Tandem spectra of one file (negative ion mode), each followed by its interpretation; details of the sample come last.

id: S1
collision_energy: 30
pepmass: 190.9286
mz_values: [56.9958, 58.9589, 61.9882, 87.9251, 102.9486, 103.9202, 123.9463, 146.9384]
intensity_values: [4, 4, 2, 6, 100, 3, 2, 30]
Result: Likely inorganic or metal-containing ion. It comes off at 770 s.

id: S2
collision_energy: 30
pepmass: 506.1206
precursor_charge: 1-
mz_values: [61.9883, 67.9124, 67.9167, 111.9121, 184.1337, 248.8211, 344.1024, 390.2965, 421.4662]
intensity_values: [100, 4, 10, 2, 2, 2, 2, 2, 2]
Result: Formula candidates: C25H20N3O9- (49% of fragment height). It comes off at 771 s.

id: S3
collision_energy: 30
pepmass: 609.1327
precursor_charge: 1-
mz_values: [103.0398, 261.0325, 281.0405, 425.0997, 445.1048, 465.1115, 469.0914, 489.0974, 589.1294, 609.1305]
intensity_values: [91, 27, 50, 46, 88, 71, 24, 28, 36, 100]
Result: No annotation. It comes off at 773 s.

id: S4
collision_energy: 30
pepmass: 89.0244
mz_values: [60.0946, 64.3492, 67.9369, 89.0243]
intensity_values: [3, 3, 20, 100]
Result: Composition C3H5O3-; not identified further. This scan alone may not settle the call. It comes off at 775 s.

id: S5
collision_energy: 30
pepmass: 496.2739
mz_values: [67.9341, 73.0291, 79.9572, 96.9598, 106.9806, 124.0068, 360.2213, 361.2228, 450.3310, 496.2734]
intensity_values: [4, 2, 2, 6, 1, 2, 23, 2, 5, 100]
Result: Best ion formula, uncertain: C26H42NO6S-. It comes off at 775 s.
Peaks: m/z 73.0291 C3H5O2-; m/z 96.9598 HO4S-; m/z 106.9806 C2H3O3S-; m/z 124.0068 C2H6NO3S-; m/z 360.2213 C18H34NO4S-; m/z 496.2734 C26H42NO6S- (precursor)

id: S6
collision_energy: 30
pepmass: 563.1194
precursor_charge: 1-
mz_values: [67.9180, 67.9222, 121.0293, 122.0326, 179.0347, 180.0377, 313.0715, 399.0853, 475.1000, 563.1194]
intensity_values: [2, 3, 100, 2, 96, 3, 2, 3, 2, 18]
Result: Ion C29H23O12-, likely [M-H]- of C29H24O12; structure open. It comes off at 776 s.
Peaks: m/z 121.0293 C7H5O2-; m/z 179.0347 C9H7O4-; m/z 563.1194 C29H23O12- (precursor)

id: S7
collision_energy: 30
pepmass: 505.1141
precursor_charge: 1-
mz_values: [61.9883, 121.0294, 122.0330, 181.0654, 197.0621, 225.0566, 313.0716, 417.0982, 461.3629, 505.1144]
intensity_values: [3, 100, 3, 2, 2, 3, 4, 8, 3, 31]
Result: Best ion formula, uncertain: C27H21O10-. It comes off at 776 s.
Peaks: m/z 121.0294 C7H5O2-; m/z 313.0716 C17H13O6-; m/z 417.0982 C24H17O7- (C3H4O3 lost); m/z 505.1144 C27H21O10- (precursor)

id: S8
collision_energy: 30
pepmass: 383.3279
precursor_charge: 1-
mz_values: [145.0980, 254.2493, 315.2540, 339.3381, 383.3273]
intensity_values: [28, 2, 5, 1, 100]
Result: Tentatively 2-amino-6-(hexadecanoylamino)hexanoic acid, CCCCCCCCCCCCCCCC(=O)NCCCCC(N)C(=O)O or a related isomer (C22H44N2O3, [M-H]-). It comes off at 777 s.
Chance of each structure for C22H44N2O3 [M-H]-: 2-amino-6-(hexadecanoylamino)hexanoic acid, CCCCCCCCCCCCCCCC(=O)NCCCCC(N)C(=O)O: 67%; Lys-C16:0, CCCCCCCCCCCCCCCC(=O)NC(CCCCN)C(=O)O: 5%; none of these: 28%
Peaks: m/z 145.0980 C6H13N2O2-; m/z 254.2493 C16H32NO-; m/z 339.3381 C21H43N2O- (CO2 lost); m/z 383.3273 C22H43N2O3- (precursor)

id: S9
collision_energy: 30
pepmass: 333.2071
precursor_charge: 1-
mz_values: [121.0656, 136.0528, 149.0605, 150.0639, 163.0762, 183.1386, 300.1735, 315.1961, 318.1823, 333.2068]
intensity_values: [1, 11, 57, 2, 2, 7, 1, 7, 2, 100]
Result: Tentatively 7'-Carboxy-gamma-chromanol, Cc1c(O)cc2c(c1C)OC(C)(CCCC(C)CCC(=O)O)CC2 (C20H30O4, [M-H]-). Likely class: Benzopyrans. It comes off at 778 s.
Chance of each structure for C20H30O4 [M-H]-: 7'-Carboxy-gamma-chromanol, Cc1c(O)cc2c(c1C)OC(C)(CCCC(C)CCC(=O)O)CC2: 56%; none of these: 44%
Peaks: m/z 136.0528 C8H8O2-•; m/z 149.0605 C9H9O2-; m/z 183.1386 C11H19O2-; m/z 315.1961 C20H27O3- (H2O lost); m/z 333.2068 C20H29O4- (precursor)

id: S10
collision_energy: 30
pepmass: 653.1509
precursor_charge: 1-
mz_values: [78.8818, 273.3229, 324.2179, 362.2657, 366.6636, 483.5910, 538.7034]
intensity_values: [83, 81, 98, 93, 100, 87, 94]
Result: Best ion formula, uncertain: C32H29O15-. This scan alone may not settle the call. Much of the strong signal is not assigned to this ion. It comes off at 779 s.

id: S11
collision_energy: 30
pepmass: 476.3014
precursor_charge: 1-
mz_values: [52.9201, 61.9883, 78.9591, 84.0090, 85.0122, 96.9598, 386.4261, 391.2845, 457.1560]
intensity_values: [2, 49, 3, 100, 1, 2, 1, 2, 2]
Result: Formula candidates: C27H42NO6- (69% of fragment height). It comes off at 780 s.

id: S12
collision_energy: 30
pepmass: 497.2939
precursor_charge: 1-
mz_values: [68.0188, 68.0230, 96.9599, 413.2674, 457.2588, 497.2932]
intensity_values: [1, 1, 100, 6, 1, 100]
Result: Formula candidates: C27H45O6S- (64% of fragment height). It comes off at 780 s.

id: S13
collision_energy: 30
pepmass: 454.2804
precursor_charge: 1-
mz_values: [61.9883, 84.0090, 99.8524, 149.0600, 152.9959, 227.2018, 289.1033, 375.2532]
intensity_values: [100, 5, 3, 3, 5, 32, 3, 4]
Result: Best ion formula, uncertain: C24H40NO7-. This scan alone may not settle the call. It comes off at 781 s.
Peaks: m/z 84.0090 C3H2NO2-; m/z 227.2018 C14H27O2-

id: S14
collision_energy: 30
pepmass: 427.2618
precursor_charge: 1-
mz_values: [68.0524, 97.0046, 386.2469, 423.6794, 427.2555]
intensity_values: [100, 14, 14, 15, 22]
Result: Composition C24H40ClO4-; not identified further. This scan alone may not settle the call. Much of the strong signal is not assigned to this ion. It comes off at 781 s.

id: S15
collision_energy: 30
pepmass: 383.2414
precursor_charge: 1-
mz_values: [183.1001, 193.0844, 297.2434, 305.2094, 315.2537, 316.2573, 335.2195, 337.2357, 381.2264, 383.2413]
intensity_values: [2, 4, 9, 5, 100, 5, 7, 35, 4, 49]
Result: Best ion formula, uncertain: C19H36NaO6-. This ion alone may not settle the call. It comes off at 786 s.
Peaks: m/z 297.2434 C18H33O3- (CH3NaO3 lost); m/z 305.2094 C17H30NaO3- (C2H6O3 lost); m/z 315.2537 C18H35O4- (CHNaO2 lost); m/z 335.2195 C18H32NaO4- (CH4O2 lost); m/z 337.2357 C18H34NaO4- (CH2O2 lost); m/z 383.2413 C19H36NaO6- (precursor)

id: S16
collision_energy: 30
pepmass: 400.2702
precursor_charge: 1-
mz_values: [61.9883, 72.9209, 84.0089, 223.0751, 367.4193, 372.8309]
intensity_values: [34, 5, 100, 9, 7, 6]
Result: Best ion formula, uncertain: C21H38NO6-. It comes off at 786 s.
Peaks: m/z 84.0089 C3H2NO2-

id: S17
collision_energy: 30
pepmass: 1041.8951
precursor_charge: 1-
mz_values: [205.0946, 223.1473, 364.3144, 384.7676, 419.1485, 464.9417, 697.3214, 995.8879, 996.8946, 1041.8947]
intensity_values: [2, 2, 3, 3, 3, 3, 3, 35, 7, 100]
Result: Best ion formula, uncertain: C61H122N2O8P-. It comes off at 786 s.
Peaks: m/z 223.1473 C10H24O3P-; m/z 995.8879 C60H120N2O6P- (CH2O2 lost); m/z 1041.8947 C61H122N2O8P- (precursor)

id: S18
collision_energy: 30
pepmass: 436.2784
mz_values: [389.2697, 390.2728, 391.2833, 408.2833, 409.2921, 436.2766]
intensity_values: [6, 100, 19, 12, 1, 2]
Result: Composition C25H39O6-; not identified further. The selected precursor is its M+1 isotope peak. It comes off at 786 s.

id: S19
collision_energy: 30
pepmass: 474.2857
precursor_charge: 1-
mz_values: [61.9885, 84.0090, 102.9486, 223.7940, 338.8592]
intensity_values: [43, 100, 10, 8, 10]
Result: Best ion formula, uncertain: C27H40NO6-. It comes off at 787 s.
Peaks: m/z 84.0090 C3H2NO2-

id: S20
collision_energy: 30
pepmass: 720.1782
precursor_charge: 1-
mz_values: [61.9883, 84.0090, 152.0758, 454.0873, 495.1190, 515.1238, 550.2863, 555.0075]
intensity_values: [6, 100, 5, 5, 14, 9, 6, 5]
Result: Formula candidates: C25H39NO21P- (83% of fragment height). It comes off at 787 s.

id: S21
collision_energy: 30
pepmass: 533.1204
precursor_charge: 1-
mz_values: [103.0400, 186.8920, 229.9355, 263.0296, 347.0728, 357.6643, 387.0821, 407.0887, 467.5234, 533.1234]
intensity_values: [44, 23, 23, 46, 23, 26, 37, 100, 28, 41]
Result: Formula candidates: C19H25N4O12S- (62% of fragment height). It comes off at 787 s.

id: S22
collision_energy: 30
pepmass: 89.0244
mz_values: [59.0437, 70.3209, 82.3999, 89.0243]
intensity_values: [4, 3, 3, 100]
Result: Best ion formula, uncertain: C3H5O3-. This scan alone may not settle the call. It comes off at 790 s.

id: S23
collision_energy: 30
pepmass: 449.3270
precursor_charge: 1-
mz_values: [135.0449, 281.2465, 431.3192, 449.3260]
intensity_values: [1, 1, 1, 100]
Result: Best ion formula, uncertain: C27H45O5-. This scan alone may not settle the call. It comes off at 791 s.

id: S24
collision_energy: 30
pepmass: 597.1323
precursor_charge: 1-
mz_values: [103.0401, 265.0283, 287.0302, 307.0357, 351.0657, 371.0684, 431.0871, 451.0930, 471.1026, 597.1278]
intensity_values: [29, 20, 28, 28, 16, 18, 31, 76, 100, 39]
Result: Not annotated. It comes off at 792 s.

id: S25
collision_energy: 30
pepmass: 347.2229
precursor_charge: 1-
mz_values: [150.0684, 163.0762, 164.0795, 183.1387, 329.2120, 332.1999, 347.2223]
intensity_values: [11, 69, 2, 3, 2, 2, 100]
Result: Tentatively 7'-Carboxy-alpha-chromanol, Cc1c(C)c2c(c(C)c1O)CCC(C)(CCCC(C)CCC(=O)O)O2 (C21H32O4, [M-H]-). Likely class: Benzopyrans. It comes off at 793 s.
Chance of each structure for C21H32O4 [M-H]-: 7'-Carboxy-alpha-chromanol, Cc1c(C)c2c(c(C)c1O)CCC(C)(CCCC(C)CCC(=O)O)O2: 68%; none of these: 32%
Peaks: m/z 150.0684 C9H10O2-•; m/z 163.0762 C10H11O2-; m/z 183.1387 C11H19O2-; m/z 347.2223 C21H31O4- (precursor)

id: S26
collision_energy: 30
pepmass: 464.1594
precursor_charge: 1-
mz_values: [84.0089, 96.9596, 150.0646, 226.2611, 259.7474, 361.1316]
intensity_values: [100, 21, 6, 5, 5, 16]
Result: Formula candidates: C19H30NO10S- (73% of fragment height). It comes off at 794 s.

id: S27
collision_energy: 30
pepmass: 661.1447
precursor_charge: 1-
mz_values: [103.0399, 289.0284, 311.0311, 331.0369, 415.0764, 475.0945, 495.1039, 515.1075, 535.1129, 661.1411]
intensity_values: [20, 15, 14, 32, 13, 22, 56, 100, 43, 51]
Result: No annotation. It comes off at 795 s.

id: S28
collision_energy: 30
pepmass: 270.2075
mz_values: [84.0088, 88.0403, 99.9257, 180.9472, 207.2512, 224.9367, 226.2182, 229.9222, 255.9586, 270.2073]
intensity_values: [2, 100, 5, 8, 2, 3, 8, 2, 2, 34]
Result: [M-H]- of C15H29NO3; probably N-Dodecanoyl-N-methylglycine, CCCCCCCCCCCC(=O)N(C)CC(=O)O or a near isomer. Likely class: Carboxylic acids and derivatives. It comes off at 796 s.
Chance of each structure for C15H29NO3 [M-H]-: N-Dodecanoyl-N-methylglycine, CCCCCCCCCCCC(=O)N(C)CC(=O)O: 45%; 2-(dodecanoylamino)propanoic acid, CCCCCCCCCCCC(=O)NC(C)C(=O)O: 6%; none of these: 49%
Peaks: m/z 88.0403 C3H6NO2-; m/z 226.2182 C14H28NO- (CO2 lost); m/z 270.2073 C15H28NO3- (precursor)

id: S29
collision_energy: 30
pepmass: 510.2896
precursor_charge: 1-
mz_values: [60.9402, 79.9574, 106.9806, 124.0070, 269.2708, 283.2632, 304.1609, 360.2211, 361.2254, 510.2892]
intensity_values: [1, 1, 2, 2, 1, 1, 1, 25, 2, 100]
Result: Formula candidates: C27H44NO6S- (79% of fragment height). Top candidate: [M-H]- of C27H45NO6S. Under C27H44NO6S-: fragment formulas: 360.2211 C18H34NO4S-, 124.0070 C2H6NO3S-, 106.9806 C2H3O3S-. It comes off at 797 s.

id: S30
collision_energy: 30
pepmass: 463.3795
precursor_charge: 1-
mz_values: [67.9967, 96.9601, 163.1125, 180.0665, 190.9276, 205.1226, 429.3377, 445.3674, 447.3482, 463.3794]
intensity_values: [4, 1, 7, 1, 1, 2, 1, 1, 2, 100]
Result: Best ion formula, uncertain: C29H51O4-. It comes off at 798 s.
Peaks: m/z 163.1125 C11H15O-; m/z 205.1226 C13H17O2-; m/z 429.3377 C28H45O3- (CH6O lost); m/z 445.3674 C29H49O3- (H2O lost); m/z 447.3482 C28H47O4- (CH4 lost); m/z 463.3794 C29H51O4- (precursor)

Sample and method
Mass spectrometer: Thermo Scientific Q Exactive Plus
